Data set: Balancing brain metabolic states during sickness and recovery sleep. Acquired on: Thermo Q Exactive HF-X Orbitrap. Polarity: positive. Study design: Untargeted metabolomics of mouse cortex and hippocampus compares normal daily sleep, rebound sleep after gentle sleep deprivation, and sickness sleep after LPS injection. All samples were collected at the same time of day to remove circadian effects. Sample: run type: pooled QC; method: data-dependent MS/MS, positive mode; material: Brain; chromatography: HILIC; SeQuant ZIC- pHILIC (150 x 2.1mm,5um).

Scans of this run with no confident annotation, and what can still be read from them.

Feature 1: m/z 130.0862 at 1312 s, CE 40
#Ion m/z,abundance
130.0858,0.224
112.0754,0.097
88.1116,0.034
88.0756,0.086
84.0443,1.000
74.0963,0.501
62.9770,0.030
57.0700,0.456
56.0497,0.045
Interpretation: C6H12NO2+; most likely C6H11NO2 as [M+H]+. No structure assigned. (p = 0.86) The spectrum may be mixed.
Fragment ions: 130.0858 C6H12NO2+ precursor; 112.0754 C6H10NO+; 88.0756 C4H10NO+; 84.0443 C4H6NO+; 74.0963 C4H12N+; 57.0700 C4H9+; 56.0497 C3H6N+

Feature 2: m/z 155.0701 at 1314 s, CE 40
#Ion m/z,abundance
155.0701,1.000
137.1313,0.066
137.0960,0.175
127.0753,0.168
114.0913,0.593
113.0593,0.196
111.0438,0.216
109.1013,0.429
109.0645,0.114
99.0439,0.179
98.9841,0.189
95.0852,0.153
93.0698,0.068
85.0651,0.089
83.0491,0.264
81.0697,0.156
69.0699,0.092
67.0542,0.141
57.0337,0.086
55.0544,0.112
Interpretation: The ion is C8H11O3+. (p = 0.99) The spectrum may be mixed.
Fragment ions: 155.0701 C8H11O3+ precursor; 127.0753 C7H11O2+; 113.0593 C6H9O2+; 111.0438 C6H7O2+; 109.0645 C7H9O+; 99.0439 C5H7O2+; 93.0698 C7H9+; 85.0651 C5H9O+; 83.0491 C5H7O+; 81.0697 C6H9+; 69.0699 C5H9+; 67.0542 C5H7+; 57.0337 C3H5O+; 55.0544 C4H7+

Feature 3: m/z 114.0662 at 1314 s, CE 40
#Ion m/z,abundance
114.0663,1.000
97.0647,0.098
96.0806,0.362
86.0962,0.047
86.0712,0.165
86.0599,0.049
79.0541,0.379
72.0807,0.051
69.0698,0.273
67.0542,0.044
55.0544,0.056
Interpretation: Best ion formula, uncertain: C4H8N3O+. The call may need more than this one scan. The spectrum may be mixed.

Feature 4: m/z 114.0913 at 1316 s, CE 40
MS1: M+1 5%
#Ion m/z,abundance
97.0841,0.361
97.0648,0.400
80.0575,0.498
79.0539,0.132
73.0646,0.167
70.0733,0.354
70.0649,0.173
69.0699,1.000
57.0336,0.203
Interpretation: C6H12NO+; most likely C6H11NO as [M+H]+. No structure assigned. (p = 0.86).
Fragment ions: 97.0648 C6H9O+; 79.0539 C6H7+; 73.0646 C4H9O+; 70.0649 C4H8N+; 69.0699 C5H9+; 57.0336 C3H5O+

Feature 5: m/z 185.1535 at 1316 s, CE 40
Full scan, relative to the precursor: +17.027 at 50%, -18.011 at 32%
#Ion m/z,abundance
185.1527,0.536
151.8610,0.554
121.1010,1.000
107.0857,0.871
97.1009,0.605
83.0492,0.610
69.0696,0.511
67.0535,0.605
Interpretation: C11H21O2+; most likely C11H20O2 as [M+H]+. No structure assigned. (p = 0.82).
Structure candidates for C11H20O2 [M+H]+, most likely first: gamma-Undecalactone, CCCCCCCC1CCC(=O)O1, p=0.38; CCCCCCC1(C)CCC(=O)O1, p=0.14; not listed, p=0.48
Fragment ions: 185.1527 C11H21O2+ precursor; 121.1010 C9H13+; 107.0857 C8H11+; 97.1009 C7H13+; 83.0492 C5H7O+; 69.0696 C5H9+; 67.0535 C5H7+

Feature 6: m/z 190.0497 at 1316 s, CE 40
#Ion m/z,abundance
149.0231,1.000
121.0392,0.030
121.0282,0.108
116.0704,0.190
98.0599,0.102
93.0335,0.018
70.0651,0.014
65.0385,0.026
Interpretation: Best ion formula, uncertain: C10H8NO3+. (p = 0.86) The spectrum may be mixed.
Fragment ions: 149.0231 C8H5O3+; 121.0282 C7H5O2+

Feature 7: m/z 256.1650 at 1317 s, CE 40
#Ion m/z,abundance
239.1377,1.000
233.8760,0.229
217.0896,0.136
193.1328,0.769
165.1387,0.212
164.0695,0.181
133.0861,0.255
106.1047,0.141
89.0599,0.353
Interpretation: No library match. No confident formula. Mass differences fit NH3 to 239.1377. Fragments with one fitting formula: 165.1387 C10H17N2+, 133.0861 C6H13O3+, 89.0599 C4H9O2+. Often a marker: 133.0861 (polyethylene glycol unit), 89.0599 (polyethylene glycol unit); isomers are possible. The spectrum may be mixed.

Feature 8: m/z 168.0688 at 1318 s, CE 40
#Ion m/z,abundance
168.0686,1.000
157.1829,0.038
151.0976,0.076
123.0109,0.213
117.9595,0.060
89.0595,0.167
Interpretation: Best ion formula, uncertain: C5H14NO3S+. (p = 0.82) The spectrum may be mixed.
Fragment ions: 168.0686 C5H14NO3S+ precursor; 123.0109 C3H7O3S+; 89.0595 C4H9O2+

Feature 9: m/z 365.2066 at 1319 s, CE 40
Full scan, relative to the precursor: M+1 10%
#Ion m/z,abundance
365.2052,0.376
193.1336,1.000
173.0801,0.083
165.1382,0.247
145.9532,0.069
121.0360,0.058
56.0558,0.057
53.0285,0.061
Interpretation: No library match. Ranked ion formulas (unconfirmed): C19H29N2O5+ 0.58. If right, neutral C19H28N2O5, [M+H]+. Assuming C19H29N2O5+: fragment formulas: 193.1336 C11H17N2O+, 173.0801 C8H13O4+, 165.1382 C10H17N2+.

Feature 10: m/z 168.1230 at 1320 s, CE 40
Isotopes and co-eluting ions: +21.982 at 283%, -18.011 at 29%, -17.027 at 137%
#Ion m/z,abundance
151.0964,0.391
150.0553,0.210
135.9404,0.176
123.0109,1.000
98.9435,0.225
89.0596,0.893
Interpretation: Best ion formula, uncertain: C6H18NO4+. This ion alone may not settle the call.

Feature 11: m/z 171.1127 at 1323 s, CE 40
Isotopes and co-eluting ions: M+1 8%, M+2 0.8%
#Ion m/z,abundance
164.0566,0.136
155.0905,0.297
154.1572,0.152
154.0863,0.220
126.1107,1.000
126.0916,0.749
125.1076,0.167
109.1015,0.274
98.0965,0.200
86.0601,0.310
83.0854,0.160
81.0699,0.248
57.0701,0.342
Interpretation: C8H15N2O2+; most likely C8H14N2O2 as [M+H]+. No structure assigned. (p = 0.77).
Structure candidates for C8H14N2O2 [M+H]+, most likely first: Levetiracetam, CCC(C(N)=O)N1CCCC1=O, p=0.24; not listed, p=0.76
Fragment ions: 154.0863 C8H12NO2+; 126.0916 C7H12NO+; 125.1076 C7H13N2+; 98.0965 C6H12N+; 86.0601 C4H8NO+; 83.0854 C6H11+; 81.0699 C6H9+; 57.0701 C4H9+

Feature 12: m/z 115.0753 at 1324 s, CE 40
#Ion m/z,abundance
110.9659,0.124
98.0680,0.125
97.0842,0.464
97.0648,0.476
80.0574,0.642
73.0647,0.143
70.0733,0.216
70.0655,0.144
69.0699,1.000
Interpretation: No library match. No confident formula. Mass differences fit H2O to 97.0648, CH2O2 to 69.0699. Fragments with one fitting formula: 97.0648 C6H9O+, 73.0647 C4H9O+, 70.0655 C4H8N+, 69.0699 C5H9+. The spectrum may be mixed.

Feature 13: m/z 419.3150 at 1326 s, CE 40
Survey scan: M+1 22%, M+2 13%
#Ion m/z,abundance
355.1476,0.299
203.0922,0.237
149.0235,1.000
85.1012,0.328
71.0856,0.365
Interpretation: C26H43O4+; most likely C26H42O4 as [M+H]+. No structure assigned. (p = 0.72).
Structure candidates for C26H42O4 [M+H]+, most likely first: Diisononyl phthalate, CC(C)CCCCCCOC(=O)c1ccccc1C(=O)OCCCCCCC(C)C, p=0.30; Maxacalcitol, C=C1C(=CC=C2CCCC3(C)C2CCC3C(C)OCCC(C)(C)O)CC(O)CC1O, p=0.08; Octyl decyl phthalate, CCCCCCCCCCOC(=O)c1ccccc1C(=O)OCCCCCCCC, p=0.05; not listed, p=0.57
Fragment ions: 149.0235 C8H5O3+; 85.1012 C6H13+; 71.0856 C5H11+

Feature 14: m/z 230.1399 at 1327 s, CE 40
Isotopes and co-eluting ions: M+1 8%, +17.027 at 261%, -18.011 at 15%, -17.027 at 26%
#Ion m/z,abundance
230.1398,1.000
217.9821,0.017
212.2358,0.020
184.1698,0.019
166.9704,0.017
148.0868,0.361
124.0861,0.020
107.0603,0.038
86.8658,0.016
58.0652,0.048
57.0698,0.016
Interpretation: Best ion formula, uncertain: C12H16N5+. (p = 0.51).
Fragment ions: 230.1398 C12H16N5+ precursor; 148.0868 C8H10N3+; 124.0861 C6H10N3+; 107.0603 C6H7N2+; 58.0652 C3H8N+; 57.0698 C4H9+

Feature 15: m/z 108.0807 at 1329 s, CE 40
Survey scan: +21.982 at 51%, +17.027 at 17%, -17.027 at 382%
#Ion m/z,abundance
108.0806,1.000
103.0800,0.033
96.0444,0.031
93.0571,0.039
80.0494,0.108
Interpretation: C7H10N+; most likely C7H9N as [M+H]+. No structure assigned. (p = 0.82).
Structure candidates for C7H9N [M+H]+, most likely first: 3-ethylpyridine, CCc1cccnc1, p=0.41; 2-ethylpyridine, CCc1ccccn1, p=0.20; 4-ethylpyridine, CCc1ccncc1, p=0.04; not listed, p=0.35
Fragment ions: 108.0806 C7H10N+ precursor; 93.0571 C6H7N+•; 80.0494 C5H6N+

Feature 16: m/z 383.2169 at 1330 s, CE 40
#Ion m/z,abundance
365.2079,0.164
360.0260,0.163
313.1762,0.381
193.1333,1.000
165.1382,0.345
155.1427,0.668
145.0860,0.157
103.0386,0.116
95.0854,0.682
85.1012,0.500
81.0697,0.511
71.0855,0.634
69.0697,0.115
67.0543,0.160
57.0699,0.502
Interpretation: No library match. Ranked ion formulas (unconfirmed): C19H31N2O6+ 0.91. If right, neutral C19H30N2O6, [M+H]+. Assuming C19H31N2O6+: fragment formulas: 365.2079 C19H29N2O5+, 313.1762 C15H25N2O5+, 193.1333 C11H17N2O+, 165.1382 C10H17N2+, 155.1427 C10H19O+, 145.0860 C7H13O3+, 103.0386 C4H7O3+, 95.0854 C7H11+, 85.1012 C6H13+, 81.0697 C6H9+, 71.0855 C5H11+, 69.0697 C5H9+, 67.0543 C5H7+, 57.0699 C4H9+. The spectrum may be mixed.

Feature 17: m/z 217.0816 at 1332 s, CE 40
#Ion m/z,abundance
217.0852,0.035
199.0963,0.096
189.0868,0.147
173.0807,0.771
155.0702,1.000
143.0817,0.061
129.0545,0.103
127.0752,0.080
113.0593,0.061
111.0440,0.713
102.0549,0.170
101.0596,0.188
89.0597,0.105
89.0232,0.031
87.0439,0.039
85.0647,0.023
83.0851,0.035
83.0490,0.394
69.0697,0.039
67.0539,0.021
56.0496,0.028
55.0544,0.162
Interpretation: C8H13N2O5+; most likely C8H12N2O5 as [M+H]+. No structure assigned. Likely class: Carboxylic acids and derivatives. (p = 0.87) The spectrum may be mixed.
Fragment ions: 189.0868 C7H13N2O4+; 143.0817 C6H11N2O2+; 129.0545 C6H9O3+; 127.0752 C7H11O2+; 113.0593 C6H9O2+; 111.0440 C6H7O2+; 102.0549 C4H8NO2+; 101.0596 C5H9O2+; 89.0597 C4H9O2+; 83.0490 C5H7O+; 55.0544 C4H7+

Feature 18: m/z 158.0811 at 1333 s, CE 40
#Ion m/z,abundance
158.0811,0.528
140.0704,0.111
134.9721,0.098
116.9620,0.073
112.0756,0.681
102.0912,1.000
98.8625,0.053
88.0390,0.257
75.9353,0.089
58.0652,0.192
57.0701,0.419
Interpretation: C7H12NO3+; most likely C7H11NO3 as [M+H]+. No structure assigned. (p = 0.77) The spectrum may be mixed.
Fragment ions: 158.0811 C7H12NO3+ precursor; 140.0704 C7H10NO2+; 112.0756 C6H10NO+; 102.0912 C5H12NO+; 88.0390 C3H6NO2+; 58.0652 C3H8N+; 57.0701 C4H9+

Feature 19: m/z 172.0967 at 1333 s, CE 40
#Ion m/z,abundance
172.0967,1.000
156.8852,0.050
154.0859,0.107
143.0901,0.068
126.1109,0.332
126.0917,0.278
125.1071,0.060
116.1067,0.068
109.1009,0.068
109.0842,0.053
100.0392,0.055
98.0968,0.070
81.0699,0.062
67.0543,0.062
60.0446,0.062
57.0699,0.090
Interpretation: The ion is C8H14NO3+. (p = 0.99) The spectrum may be mixed.
Fragment ions: 172.0967 C8H14NO3+ precursor; 154.0859 C8H12NO2+; 126.0917 C7H12NO+; 116.1067 C6H14NO+; 100.0392 C4H6NO2+; 98.0968 C6H12N+; 81.0699 C6H9+; 67.0543 C5H7+; 60.0446 C2H6NO+; 57.0699 C4H9+

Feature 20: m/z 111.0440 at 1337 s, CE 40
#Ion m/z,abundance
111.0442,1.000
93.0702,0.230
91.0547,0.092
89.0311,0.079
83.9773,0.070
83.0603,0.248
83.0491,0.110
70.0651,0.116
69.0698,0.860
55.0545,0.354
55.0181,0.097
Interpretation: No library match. No confident formula. Fragments with one fitting formula: 83.0491 C5H7O+, 55.0545 C4H7+, 55.0181 C3H3O+. The spectrum may be mixed.

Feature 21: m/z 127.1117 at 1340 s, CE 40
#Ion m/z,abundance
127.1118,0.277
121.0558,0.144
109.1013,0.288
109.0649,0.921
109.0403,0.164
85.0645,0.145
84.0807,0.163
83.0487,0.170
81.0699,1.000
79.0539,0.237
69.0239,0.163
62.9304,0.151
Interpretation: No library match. No confident formula. Mass differences fit C2H6O to 81.0699. Fragments with one fitting formula: 109.1013 C8H13+, 85.0645 C5H9O+, 84.0807 C5H10N+, 83.0487 C5H7O+, 81.0699 C6H9+. Often a marker: 84.0807 (lysine or pipecolate immonium); isomers are possible. The spectrum may be mixed.

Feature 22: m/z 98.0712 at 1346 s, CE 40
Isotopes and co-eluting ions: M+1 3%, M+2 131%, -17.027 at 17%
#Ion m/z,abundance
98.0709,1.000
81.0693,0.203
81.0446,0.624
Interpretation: Best ion formula, uncertain: C4H8N3+. (p = 0.80).
Fragment ions: 98.0709 C4H8N3+ precursor; 81.0446 C4H5N2+
